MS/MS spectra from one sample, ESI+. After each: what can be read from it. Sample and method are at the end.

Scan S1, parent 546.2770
70.0654   79 [C4H8N+] | 72.0811   5 [C4H10N+] | 73.0286   5 [C3H5O2+] | 74.0603   13 [C3H8NO+] | 75.0444   10 [C3H7O2+] | 84.0444   6 [C4H6NO+] | 85.0286   7 [C4H5O2+] | 86.0965   7 [C5H12N+] | 126.0550   13 [C6H8NO2+] | 138.0551   19 [C7H8NO2+] | 144.0652   9 [C6H10NO3+] | 153.1028   5 [C8H13N2O+] | 199.0716   9 [C8H11N2O4+] | 204.0862   12 [C8H14NO5+] | 213.1237   5 [C10H17N2O3+] | 229.1547   100 [C11H21N2O3+] | 230.1578   6 | 254.1135   5 [C11H16N3O4+] | 300.1177   7 [C12H18N3O6+]
-> Ion formula probably C23H40N5O10+. Elutes at 118 s.
Candidates for C23H39N5O10 [M+H]+, with the chance of each: 0.06 CCC(C)C(NC(=O)C1CCCN1C(=O)C(N)CC(=O)NC1OC(CO)C(O)C(O)C1NC(C)=O)C(=O)O (in silico); 0.04 CCC(C)C(N)C(=O)NC(C(=O)N1CCCC1C(=O)NC(CO)C(=O)NC(CCC(=O)O)C(=O)O)C(C)O; 0.90 other

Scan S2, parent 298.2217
59.0496   14 [C3H7O+] | 70.0654   6 | 72.0811   8 | 81.0700   6 [C6H9+] | 84.0443   3 | 84.0806   4 | 84.9597   3 | 86.0965   7 | 87.0441   50 [C4H7O2+] | 89.0597   61 [C4H9O2+] | 95.0854   5 [C7H11+] | 103.0388   4 [C4H7O3+] | 103.0754   20 [C5H11O2+] | 107.0703   6 [C4H11O3+] | 109.1009   3 | 117.0545   3 | 120.0810   10 | 131.0701   5 [C6H11O3+] | 133.0859   42 | 136.0757   4 | 137.0790   3 | 147.1017   8 [C7H15O3+] | 151.0965   6 [C6H15O4+] | 177.1123   8 | 195.1226   100 [C8H19O5+] | 196.1269   5 | 219.1221   5 | 230.0702   10 | 248.0802   13 | 252.1703   3 | 253.1647   28 [C11H25O6+] | 298.2215   5 [C13H32NO6+ precursor]
-> Ion formula probably C13H32NO6+. Elutes at 118 s.

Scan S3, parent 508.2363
56.0020   2 | 57.0340   4 [C3H5O+] | 60.0449   2 [C2H6NO+] | 61.0288   4 [C2H5O2+] | 70.0657   5 [C4H8N+] | 72.0810   6 [C4H10N+] | 73.0285   5 [C3H5O2+] | 74.0605   3 [C3H8NO+] | 75.0443   26 [C3H7O2+] | 84.0446   6 [C4H6NO+] | 85.0284   14 [C4H5O2+] | 86.0964   6 [C5H12N+] | 89.0596   20 [C4H9O2+] | 91.0391   5 [C3H7O3+] | 97.0283   13 [C5H5O2+] | 120.0812   3 [C8H10N+] | 126.0550   7 [C6H8NO2+] | 133.0862   14 | 134.0894   3 | 138.0549   28 [C7H8NO2+] | 144.0653   4 [C6H10NO3+] | 201.1236   12 | 204.0869   4 [C8H14NO5+] | 227.1990   4 | 254.1180   20 [C16H16NO2+] | 255.1197   4 | 305.1572   26 [C12H26NaO7+] | 328.2065   10 | 374.6861   3 | 508.2364   100 [C20H39NNaO12+ precursor]
-> Likely formula C20H39NO12 ([M+Na]+, ion C20H39NNaO12+). A better scan would help confirm this. Elutes at 119 s.
Candidates for C20H39NO12 [M+Na]+, with the chance of each: 0.15 CC(=O)NC1C(OCCOCCOCCOCCOCCOCCO)OC(CO)C(O)C1O (in silico); 0.85 other

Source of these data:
Organism: Homo sapiens
Acquired on: Q Exactive
Study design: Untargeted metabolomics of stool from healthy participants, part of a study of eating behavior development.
Extract: ethanol-water (9:1)
Method: C18 RP-UHPLC, Q Exactive, positive mode
Clinical group: healthy
Material: stool
Dataset: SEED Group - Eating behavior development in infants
